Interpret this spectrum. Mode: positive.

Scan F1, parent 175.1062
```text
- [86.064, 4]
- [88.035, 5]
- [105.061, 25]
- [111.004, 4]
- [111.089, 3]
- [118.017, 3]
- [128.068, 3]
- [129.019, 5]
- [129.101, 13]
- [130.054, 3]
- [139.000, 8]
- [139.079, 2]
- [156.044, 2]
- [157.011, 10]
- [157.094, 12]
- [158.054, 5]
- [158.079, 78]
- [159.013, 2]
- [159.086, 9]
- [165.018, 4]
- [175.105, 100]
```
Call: Ion formula probably C7H15N2O3+. A better scan would help confirm this. (p = 0.74). Elutes at 0.4 min.
Peak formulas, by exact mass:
129.101: C6H13N2O+ loss of CH2O2
158.079: C7H12NO3+ loss of NH3
175.105: precursor

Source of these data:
Organism: Homo sapiens
MS platform: maXis
Clinical group: healthy
Material: urine
Data set: DrugMetabolism
